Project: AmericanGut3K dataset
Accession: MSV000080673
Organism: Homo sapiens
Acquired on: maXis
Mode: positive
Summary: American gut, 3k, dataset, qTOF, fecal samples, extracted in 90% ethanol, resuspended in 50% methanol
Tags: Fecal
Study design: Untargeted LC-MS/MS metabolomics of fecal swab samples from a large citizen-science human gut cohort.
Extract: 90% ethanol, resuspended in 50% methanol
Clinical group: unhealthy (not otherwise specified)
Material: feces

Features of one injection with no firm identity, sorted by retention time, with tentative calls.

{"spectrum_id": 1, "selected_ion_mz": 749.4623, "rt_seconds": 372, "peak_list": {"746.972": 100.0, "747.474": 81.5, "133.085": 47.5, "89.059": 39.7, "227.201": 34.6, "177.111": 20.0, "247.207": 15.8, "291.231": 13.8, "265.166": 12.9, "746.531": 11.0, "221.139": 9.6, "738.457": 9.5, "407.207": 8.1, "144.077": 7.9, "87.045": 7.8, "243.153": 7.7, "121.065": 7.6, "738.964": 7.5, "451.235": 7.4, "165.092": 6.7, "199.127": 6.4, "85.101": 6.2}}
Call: Low-mass fragments fit 165.092 C10H13O2+, 89.059 C4H9O2+, 85.101 C6H13+. Often a marker: 89.059 (polyethylene glycol unit); isomers are possible.

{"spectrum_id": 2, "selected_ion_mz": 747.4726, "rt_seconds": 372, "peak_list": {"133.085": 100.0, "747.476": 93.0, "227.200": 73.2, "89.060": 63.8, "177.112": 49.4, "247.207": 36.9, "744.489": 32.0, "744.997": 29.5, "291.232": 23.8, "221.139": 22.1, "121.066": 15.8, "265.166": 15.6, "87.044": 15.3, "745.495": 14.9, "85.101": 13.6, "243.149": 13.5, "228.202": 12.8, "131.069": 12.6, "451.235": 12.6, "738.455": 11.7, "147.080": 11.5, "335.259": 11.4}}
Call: Low-mass fragments fit 121.066 C8H9O+, 89.060 C4H9O2+, 87.044 C4H7O2+, 85.101 C6H13+. Often a marker: 89.060 (polyethylene glycol unit); isomers are possible.

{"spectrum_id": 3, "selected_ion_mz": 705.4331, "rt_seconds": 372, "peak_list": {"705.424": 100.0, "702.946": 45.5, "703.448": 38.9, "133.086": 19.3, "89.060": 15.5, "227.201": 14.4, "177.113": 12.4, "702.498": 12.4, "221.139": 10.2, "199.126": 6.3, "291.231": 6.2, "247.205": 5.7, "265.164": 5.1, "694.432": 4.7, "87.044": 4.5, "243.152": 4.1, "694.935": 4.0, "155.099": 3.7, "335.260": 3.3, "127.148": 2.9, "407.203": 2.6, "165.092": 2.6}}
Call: Low-mass fragments fit 165.092 C10H13O2+, 133.086 C6H13O3+, 127.148 C9H19+, 89.060 C4H9O2+, 87.044 C4H7O2+. Often a marker: 133.086 (polyethylene glycol unit), 89.060 (polyethylene glycol unit); isomers are possible.

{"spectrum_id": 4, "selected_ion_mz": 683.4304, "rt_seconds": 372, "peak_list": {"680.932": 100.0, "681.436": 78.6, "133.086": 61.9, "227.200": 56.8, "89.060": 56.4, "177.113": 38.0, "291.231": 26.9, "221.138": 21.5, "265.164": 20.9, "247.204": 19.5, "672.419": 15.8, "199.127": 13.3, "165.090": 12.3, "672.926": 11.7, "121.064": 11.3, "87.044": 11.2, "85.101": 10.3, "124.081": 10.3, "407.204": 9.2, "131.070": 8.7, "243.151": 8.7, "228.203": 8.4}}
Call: Low-mass fragments fit 89.060 C4H9O2+, 87.044 C4H7O2+, 85.101 C6H13+. Often a marker: 89.060 (polyethylene glycol unit); isomers are possible.

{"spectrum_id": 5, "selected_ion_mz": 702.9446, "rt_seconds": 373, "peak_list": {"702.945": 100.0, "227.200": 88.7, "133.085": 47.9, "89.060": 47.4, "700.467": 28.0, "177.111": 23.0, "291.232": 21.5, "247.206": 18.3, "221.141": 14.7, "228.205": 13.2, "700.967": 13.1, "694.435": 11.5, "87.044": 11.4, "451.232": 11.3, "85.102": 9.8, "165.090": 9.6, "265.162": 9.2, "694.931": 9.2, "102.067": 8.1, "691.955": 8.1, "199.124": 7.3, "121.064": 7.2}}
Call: Low-mass fragments fit 89.060 C4H9O2+, 87.044 C4H7O2+, 85.102 C6H13+. Often a marker: 89.060 (polyethylene glycol unit); isomers are possible.

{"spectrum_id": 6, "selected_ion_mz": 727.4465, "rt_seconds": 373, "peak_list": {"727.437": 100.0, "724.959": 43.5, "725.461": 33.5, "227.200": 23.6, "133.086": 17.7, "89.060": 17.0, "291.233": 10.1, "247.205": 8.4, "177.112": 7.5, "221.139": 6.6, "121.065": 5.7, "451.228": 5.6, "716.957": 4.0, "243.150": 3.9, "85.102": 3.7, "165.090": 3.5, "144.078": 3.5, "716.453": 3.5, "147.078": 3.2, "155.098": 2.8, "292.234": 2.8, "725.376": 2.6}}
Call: Low-mass fragments fit 133.086 C6H13O3+, 121.065 C8H9O+, 89.060 C4H9O2+, 85.102 C6H13+. Often a marker: 133.086 (polyethylene glycol unit), 89.060 (polyethylene glycol unit); isomers are possible.

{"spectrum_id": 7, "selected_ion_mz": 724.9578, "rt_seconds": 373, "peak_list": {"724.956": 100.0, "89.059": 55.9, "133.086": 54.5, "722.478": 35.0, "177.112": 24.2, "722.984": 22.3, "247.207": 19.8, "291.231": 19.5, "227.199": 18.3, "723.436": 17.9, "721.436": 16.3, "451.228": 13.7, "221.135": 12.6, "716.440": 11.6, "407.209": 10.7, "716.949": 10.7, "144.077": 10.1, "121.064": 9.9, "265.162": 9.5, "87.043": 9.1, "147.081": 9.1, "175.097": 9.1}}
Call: Low-mass fragments fit 133.086 C6H13O3+, 89.059 C4H9O2+. Often a marker: 133.086 (polyethylene glycol unit), 89.059 (polyethylene glycol unit); isomers are possible.

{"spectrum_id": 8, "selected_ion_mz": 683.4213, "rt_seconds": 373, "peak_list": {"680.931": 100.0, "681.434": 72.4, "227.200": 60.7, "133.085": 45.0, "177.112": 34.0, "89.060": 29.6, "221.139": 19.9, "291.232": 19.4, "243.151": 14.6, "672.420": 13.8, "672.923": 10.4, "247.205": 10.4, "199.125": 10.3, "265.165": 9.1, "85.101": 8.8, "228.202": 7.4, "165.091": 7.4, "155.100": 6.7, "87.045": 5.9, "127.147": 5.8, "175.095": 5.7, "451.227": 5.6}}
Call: Low-mass fragments fit 127.147 C9H19+, 89.060 C4H9O2+, 87.045 C4H7O2+, 85.101 C6H13+. Often a marker: 89.060 (polyethylene glycol unit); isomers are possible.

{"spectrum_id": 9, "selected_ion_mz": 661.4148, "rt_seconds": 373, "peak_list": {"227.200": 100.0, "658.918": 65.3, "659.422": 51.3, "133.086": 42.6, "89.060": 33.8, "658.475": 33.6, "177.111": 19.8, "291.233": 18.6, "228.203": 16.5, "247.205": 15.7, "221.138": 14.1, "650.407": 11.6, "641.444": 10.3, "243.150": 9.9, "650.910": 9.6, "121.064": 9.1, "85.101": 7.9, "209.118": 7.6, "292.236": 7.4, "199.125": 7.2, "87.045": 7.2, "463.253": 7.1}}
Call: Low-mass fragments fit 133.086 C6H13O3+, 89.060 C4H9O2+, 87.045 C4H7O2+, 85.101 C6H13+. Often a marker: 133.086 (polyethylene glycol unit), 89.060 (polyethylene glycol unit); isomers are possible.

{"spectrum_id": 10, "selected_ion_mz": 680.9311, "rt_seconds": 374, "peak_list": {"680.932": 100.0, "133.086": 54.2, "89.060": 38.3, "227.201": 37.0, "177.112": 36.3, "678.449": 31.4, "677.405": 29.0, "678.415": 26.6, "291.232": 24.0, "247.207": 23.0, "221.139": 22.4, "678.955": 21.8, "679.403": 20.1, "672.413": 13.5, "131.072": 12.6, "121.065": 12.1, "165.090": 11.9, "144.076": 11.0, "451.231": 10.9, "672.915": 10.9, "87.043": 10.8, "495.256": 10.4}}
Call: Low-mass fragments fit 121.065 C8H9O+, 89.060 C4H9O2+. Often a marker: 89.060 (polyethylene glycol unit); isomers are possible.

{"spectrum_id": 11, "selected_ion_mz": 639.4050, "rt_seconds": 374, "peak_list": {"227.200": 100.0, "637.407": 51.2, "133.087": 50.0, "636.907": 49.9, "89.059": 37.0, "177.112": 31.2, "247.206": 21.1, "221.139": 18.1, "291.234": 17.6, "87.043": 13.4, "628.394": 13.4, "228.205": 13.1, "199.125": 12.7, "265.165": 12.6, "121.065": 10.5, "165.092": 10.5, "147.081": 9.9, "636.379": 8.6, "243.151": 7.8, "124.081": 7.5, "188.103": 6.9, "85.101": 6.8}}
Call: [M+Na]+ of C33H60O10; best candidate, uncertain: Nonoxynol-9, CCCCCCCCCc1ccc(OCCOCCOCCOCCOCCOCCOCCOCCOCCO)cc1. Confidence 0.65.
Peaks: 85.101 C6H13+; 87.043 C4H7O2+; 89.059 C4H9O2+; 121.065 C8H9O+; 133.087 C6H13O3+; 147.081 C10H11O+; 177.112 C8H17O4+; 221.139 C10H21O5+; 227.200 C14H27O2+; 247.206 C17H27O+; 265.165 C12H25O6+
Candidates for C33H60O10 [M+Na]+, with the chance of each: Nonoxynol-9, CCCCCCCCCc1ccc(OCCOCCOCCOCCOCCOCCOCCOCCOCCO)cc1 (0.65); other (0.35)

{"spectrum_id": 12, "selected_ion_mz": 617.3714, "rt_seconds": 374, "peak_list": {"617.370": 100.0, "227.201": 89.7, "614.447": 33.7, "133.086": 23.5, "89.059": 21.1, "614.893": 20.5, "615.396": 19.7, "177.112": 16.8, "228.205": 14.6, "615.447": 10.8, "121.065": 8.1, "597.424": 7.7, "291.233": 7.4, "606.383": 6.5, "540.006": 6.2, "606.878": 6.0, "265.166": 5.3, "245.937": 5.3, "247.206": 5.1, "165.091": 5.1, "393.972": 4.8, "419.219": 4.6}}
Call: Low-mass fragments fit 165.091 C10H13O2+, 133.086 C6H13O3+, 89.059 C4H9O2+. Often a marker: 133.086 (polyethylene glycol unit), 89.059 (polyethylene glycol unit); isomers are possible.

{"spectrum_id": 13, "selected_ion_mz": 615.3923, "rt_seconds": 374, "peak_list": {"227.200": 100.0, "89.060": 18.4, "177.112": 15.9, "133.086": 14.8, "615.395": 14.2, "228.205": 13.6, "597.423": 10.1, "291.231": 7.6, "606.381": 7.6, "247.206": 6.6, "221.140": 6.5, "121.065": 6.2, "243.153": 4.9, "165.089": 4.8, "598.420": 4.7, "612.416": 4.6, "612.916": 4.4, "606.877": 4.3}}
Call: Tentative composition C29H59O13+. Confidence 0.53.
Peaks: 89.060 C4H9O2+; 121.065 C8H9O+; 133.086 C6H13O3+; 177.112 C8H17O4+; 227.200 C14H27O2+; 247.206 C17H27O+; 291.231 C19H31O2+; 615.395 precursor

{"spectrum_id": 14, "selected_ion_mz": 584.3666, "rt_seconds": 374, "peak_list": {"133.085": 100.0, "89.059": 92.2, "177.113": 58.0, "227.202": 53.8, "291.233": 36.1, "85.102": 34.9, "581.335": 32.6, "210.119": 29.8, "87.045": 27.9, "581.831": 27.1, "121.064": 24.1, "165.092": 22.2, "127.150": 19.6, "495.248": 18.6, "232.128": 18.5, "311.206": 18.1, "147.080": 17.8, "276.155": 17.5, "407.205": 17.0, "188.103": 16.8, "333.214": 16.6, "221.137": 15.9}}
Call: Low-mass fragments fit 165.092 C10H13O2+, 89.059 C4H9O2+, 87.045 C4H7O2+, 85.102 C6H13+. Often a marker: 89.059 (polyethylene glycol unit); isomers are possible.

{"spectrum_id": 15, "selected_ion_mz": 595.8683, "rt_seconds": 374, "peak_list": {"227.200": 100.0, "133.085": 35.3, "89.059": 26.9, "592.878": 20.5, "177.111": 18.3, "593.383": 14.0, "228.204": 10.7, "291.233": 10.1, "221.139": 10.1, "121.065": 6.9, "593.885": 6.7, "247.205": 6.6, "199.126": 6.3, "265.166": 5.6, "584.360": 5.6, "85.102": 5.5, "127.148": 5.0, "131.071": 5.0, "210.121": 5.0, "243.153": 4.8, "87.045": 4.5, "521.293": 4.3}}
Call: Low-mass fragments fit 127.148 C9H19+, 89.059 C4H9O2+, 85.102 C6H13+. Often a marker: 89.059 (polyethylene glycol unit); isomers are possible.

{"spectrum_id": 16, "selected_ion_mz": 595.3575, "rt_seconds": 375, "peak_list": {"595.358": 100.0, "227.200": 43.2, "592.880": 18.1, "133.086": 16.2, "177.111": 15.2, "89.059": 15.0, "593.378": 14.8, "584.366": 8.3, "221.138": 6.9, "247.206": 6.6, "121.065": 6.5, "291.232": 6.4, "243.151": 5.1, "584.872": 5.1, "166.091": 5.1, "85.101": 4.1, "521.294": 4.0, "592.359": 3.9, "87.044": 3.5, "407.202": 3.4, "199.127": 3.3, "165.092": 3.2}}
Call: Low-mass fragments fit 133.086 C6H13O3+, 89.059 C4H9O2+, 87.044 C4H7O2+, 85.101 C6H13+. Often a marker: 133.086 (polyethylene glycol unit), 89.059 (polyethylene glycol unit); isomers are possible.

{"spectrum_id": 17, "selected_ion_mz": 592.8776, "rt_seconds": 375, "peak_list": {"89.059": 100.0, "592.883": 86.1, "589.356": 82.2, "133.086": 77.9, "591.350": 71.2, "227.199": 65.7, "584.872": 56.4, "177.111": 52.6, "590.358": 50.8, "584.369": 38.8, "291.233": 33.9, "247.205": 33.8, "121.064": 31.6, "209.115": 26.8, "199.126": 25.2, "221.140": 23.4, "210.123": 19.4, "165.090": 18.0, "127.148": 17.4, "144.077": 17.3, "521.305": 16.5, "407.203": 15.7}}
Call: Low-mass fragments fit 133.086 C6H13O3+, 127.148 C9H19+, 89.059 C4H9O2+. Often a marker: 133.086 (polyethylene glycol unit), 89.059 (polyethylene glycol unit); isomers are possible.

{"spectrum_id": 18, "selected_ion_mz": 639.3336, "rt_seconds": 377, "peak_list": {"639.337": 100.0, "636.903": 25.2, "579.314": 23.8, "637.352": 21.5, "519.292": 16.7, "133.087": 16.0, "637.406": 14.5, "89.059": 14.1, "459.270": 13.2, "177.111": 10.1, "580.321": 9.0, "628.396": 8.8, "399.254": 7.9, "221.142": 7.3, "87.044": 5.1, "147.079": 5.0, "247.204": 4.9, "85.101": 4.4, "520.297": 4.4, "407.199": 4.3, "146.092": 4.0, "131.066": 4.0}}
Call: Tentative composition C31H52NaO12+. A better scan would help confirm this.

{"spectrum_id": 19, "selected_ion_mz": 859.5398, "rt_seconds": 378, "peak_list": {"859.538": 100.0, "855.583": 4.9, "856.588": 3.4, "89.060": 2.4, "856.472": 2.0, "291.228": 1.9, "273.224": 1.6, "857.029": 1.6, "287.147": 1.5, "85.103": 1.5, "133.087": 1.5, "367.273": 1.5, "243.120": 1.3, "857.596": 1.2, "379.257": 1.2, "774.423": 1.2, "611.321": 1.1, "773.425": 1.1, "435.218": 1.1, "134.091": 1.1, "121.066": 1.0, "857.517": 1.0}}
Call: Tentative composition C43H80NaO15+. A better scan would help confirm this.

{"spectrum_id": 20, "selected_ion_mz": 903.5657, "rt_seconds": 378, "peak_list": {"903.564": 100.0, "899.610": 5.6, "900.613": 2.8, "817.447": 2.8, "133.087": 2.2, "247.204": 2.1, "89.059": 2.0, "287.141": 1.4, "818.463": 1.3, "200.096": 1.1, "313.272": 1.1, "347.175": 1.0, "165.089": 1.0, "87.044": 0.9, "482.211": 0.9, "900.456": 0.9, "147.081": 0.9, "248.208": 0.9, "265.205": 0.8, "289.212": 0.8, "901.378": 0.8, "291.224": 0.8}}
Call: Tentative composition C45H84NaO16+. This ion alone may not settle the call.

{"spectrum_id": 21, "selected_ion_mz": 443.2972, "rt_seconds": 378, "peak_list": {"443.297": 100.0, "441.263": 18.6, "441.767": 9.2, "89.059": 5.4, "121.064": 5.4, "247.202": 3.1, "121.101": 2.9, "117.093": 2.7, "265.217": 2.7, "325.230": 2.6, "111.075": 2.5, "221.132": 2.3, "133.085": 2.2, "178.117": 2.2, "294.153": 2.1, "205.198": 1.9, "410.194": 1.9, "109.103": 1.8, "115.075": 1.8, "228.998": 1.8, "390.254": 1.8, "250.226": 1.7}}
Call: Tentative composition C22H44NaO7+. This ion alone may not settle the call.

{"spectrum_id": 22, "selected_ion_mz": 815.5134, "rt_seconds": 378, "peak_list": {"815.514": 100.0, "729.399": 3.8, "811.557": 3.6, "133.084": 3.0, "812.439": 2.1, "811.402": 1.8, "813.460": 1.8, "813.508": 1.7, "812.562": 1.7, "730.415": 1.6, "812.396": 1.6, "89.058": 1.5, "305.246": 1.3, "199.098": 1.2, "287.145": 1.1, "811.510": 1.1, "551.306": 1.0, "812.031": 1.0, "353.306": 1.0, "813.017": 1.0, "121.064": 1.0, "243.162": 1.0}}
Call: Tentative composition C41H76NaO14+. This ion alone may not settle the call.
